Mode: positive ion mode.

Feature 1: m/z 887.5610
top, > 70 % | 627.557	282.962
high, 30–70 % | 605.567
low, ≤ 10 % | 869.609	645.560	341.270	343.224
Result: Likely the lipid PI 38:4 (C47H83O13P, [M+H]+). A better scan would help confirm this. (p = 0.70). Elutes at 1806 s.
Fragment ions: 605.567 = C43H73O+; 627.557 = C38H75O6+

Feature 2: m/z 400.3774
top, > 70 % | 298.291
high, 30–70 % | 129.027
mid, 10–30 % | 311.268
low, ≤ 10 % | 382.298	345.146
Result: Tentative composition C24H50NO3+. Some main peaks are unassigned, so the spectrum may be mixed. Elutes at 1808 s.

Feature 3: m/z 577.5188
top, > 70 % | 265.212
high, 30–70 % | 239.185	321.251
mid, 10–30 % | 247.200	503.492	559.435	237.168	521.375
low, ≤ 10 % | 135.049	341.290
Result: Tentative composition C37H69O4+. A better scan would help confirm this. Elutes at 1810 s.

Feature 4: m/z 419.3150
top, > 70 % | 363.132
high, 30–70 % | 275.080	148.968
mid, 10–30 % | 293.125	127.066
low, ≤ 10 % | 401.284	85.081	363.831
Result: The ion is C26H43O4+. A better scan would help confirm this. Some main peaks are unassigned, so the spectrum may be mixed. Elutes at 1817 s.

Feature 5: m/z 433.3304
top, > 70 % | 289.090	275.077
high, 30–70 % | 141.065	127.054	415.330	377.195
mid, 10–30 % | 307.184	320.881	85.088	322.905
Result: Tentative composition C27H45O4+. A better scan would help confirm this. Some main peaks are unassigned, so the spectrum may be mixed. Elutes at 1819 s.

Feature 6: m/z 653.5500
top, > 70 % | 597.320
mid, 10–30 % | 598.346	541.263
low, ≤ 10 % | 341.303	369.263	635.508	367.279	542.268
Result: Tentative composition C41H74NaO4+. This ion alone may not settle the call. Some main peaks are unassigned, so the spectrum may be mixed. Elutes at 1822 s.

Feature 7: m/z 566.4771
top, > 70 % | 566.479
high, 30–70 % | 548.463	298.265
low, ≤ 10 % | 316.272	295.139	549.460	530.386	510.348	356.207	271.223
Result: Tentative composition C34H64NO5+. A better scan would help confirm this. Elutes at 1825 s.

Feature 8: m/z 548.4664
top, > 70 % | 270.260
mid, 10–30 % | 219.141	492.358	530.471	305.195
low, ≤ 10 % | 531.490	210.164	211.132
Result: Tentative composition C34H62NO4+. A better scan would help confirm this. Some main peaks are unassigned, so the spectrum may be mixed. Elutes at 1826 s.

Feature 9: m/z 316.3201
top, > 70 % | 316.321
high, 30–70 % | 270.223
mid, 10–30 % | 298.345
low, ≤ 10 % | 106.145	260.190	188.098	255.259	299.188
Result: Tentative composition C19H42NO2+. Elutes at 1832 s.

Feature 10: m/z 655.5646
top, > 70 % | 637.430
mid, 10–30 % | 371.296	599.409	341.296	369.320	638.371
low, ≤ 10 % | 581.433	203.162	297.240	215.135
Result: The ion is C43H75O4+. A better scan would help confirm this. Some main peaks are unassigned, so the spectrum may be mixed. Elutes at 1847 s.

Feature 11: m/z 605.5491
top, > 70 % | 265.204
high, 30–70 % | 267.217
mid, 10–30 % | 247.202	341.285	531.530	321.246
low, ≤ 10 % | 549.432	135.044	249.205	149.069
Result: Tentative composition C39H73O4+. A better scan would help confirm this. Elutes at 1858 s.

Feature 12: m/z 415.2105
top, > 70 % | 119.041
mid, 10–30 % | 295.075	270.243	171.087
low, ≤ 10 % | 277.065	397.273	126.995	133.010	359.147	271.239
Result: Tentative composition C24H31O6+. A better scan would help confirm this. Some main peaks are unassigned, so the spectrum may be mixed. Elutes at 1863 s.

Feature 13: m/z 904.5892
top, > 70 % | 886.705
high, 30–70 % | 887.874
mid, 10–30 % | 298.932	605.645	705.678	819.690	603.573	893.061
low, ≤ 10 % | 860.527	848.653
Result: Tentative composition C47H87NO13P+. Some main peaks are unassigned, so the spectrum may be mixed. Elutes at 1869 s.

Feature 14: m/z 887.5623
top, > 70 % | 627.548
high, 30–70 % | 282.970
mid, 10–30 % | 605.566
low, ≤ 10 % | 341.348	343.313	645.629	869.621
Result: Tentatively the lipid PI 38:4 (C47H83O13P, [M+H]+). A better scan would help confirm this. (p = 0.66). Elutes at 1872 s.
Fragment ions: 282.970 = C3H8O13P+; 605.566 = C43H73O+

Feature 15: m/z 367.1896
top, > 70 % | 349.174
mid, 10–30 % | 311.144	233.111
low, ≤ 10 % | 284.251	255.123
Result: The ion is C23H27O4+. A better scan would help confirm this. Elutes at 1873 s.

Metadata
Organism or sample type: Homo sapiens
Mass spectrometer: LTQ Orbitrap Velos
Study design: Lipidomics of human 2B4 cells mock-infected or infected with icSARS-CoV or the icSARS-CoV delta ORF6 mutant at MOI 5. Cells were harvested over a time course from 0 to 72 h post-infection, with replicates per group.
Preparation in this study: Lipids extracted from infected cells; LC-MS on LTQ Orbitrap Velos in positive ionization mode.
Sample metadata: treatment: icSARS-CoV delta ORF6 mutant infection; method: lipidomics, positive ionization, LTQ Orbitrap Velos; strain: 2B4; time: 36 h post-infection; material: cells; dose: MOI 5
Study: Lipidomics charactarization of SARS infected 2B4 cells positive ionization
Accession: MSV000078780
